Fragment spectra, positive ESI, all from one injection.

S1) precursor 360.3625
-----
360.363,100.0 C25H46N+ (precursor)
119.086,75.7 C9H11+
240.269,22.3 C16H34N+
242.285,4.0 C16H36N+
-----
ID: [M]+ of C25H46N; a weak lead is (4-ethylphenyl)methyl-dimethyl-tetradecylazanium, CCCCCCCCCCCCCC[N+](C)(C)Cc1ccc(CC)cc1 or something close to it. Likely class: Benzene and substituted derivatives. Estimated probability 0.62. tR 528 s.
Chance of each structure for C25H46N [M]+: (4-ethylphenyl)methyl-dimethyl-tetradecylazanium, CCCCCCCCCCCCCC[N+](C)(C)Cc1ccc(CC)cc1 (0.62); none of these (0.38)

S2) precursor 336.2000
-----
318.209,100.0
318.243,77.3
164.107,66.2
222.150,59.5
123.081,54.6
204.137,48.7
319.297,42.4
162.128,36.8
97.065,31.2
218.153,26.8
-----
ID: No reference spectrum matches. No confident formula. By mass alone: 162.128 C11H16N+, 123.081 C8H11O+, 97.065 C6H9O+. tR 522 s.

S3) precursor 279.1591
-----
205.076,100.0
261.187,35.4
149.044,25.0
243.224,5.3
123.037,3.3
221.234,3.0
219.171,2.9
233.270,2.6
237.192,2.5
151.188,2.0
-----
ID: Ion formula C16H23O4+; adduct and structure open. This scan alone may not settle the call. Much of the strong signal is not assigned to this ion. tR 529 s.

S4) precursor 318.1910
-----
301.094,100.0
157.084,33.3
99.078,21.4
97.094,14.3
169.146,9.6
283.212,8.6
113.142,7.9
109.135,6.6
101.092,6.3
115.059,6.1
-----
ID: Ion formula C15H28NO6+; adduct and structure open. This scan alone may not settle the call. Much of the strong signal is not assigned to this ion. tR 520 s.

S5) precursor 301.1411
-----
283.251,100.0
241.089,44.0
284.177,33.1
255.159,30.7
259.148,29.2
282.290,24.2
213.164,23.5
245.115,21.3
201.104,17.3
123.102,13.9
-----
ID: Ion formula C16H22NaO4+; adduct and structure open. Another ion of the same compound would help confirm this. Much of the strong signal is not assigned to this ion. tR 531 s.

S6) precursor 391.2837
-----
99.044,100.0 C5H7O2+
113.060,91.6 C6H9O2+
123.081,67.6 C8H11O+
97.065,66.2 C6H9O+
149.024,49.8 C8H5O3+
115.075,49.4 C6H11O2+
101.059,46.6 C5H9O2+
374.238,36.5
111.081,33.1 C7H11O+
157.085,31.0 C8H13O3+
-----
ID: Likely formula C24H38O4 ([M+H]+, ion C24H39O4+). Estimated probability 0.77. tR 526 s.

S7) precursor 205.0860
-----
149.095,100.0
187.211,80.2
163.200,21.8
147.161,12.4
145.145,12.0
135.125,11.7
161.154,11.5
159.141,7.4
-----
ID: Tentative composition C12H13O3+. This scan alone may not settle the call. Much of the strong signal is not assigned to this ion. tR 525 s.

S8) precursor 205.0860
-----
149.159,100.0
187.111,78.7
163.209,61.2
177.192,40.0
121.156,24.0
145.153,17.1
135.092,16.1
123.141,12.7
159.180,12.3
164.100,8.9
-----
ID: Tentative composition C12H13O3+. This scan alone may not settle the call. Much of the strong signal is not assigned to this ion. tR 513 s.

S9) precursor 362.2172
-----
136.112,100.0 C9H14N+
119.086,61.8 C9H11+
137.116,51.9
120.089,34.8
91.054,29.0 C7H7+
241.272,26.9
269.304,22.1
99.044,17.0 C5H7O2+
240.269,16.1
97.065,16.0 C6H9O+
-----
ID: Tentative composition C17H32NO7+. The call may need more than this one scan. Estimated probability 0.58. tR 517 s.

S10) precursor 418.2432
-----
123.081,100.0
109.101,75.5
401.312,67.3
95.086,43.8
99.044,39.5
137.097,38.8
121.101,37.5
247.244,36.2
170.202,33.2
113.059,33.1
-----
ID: Tentative composition C20H36NO8+. tR 521 s.

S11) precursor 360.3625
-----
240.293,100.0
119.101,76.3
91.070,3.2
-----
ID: Ion formula C25H46N+; adduct and structure open. This scan alone may not settle the call. Much of the strong signal is not assigned to this ion. tR 528 s.

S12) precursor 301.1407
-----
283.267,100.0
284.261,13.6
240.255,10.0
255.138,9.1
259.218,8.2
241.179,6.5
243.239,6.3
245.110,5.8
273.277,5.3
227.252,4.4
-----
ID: Ion formula C16H22NaO4+; adduct and structure open. Another ion of the same compound would help confirm this. Much of the strong signal is not assigned to this ion. tR 518 s.

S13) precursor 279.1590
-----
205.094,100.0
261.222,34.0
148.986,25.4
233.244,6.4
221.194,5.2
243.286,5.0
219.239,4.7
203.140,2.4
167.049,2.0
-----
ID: Ion formula C16H23O4+; adduct and structure open. This scan alone may not settle the call. Much of the strong signal is not assigned to this ion. tR 516 s.

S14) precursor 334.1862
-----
101.060,100.0 C5H9O2+
115.075,90.2 C6H11O2+
97.065,79.5 C6H9O+
316.191,79.0
119.086,69.5 C9H11+
113.060,69.1 C6H9O2+
99.044,63.1 C5H7O2+
169.087,53.5 C9H13O3+
123.081,48.3 C8H11O+
131.071,45.1 C6H11O3+
-----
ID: Tentative composition C15H28NO7+. The call may need more than this one scan. Estimated probability 0.79. tR 523 s.

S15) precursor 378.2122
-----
99.044,100.0 C5H7O2+
97.065,72.2 C6H9O+
141.091,57.3 C8H13O2+
115.076,48.8 C6H11O2+
142.099,42.6
131.071,39.7 C6H11O3+
123.081,38.4 C8H11O+
95.085,35.5 C7H11+
113.060,35.0 C6H9O2+
279.054,34.5
-----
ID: Tentative composition C17H32NO8+. The call may need more than this one scan. Estimated probability 0.64. tR 529 s.

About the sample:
Organism or sample type: Homo sapiens
Acquired on: LTQ Orbitrap Velos
Material: hepatocarcinoma cell line cells
Treatment: Ebola virus infection
Extract: chloroform/methanol lipid phase (MPLEx)
Method: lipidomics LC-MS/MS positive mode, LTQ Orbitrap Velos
Time: 48 h
Dataset: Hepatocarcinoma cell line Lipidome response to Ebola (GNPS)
Tags: omics, lipidomics, Ebola
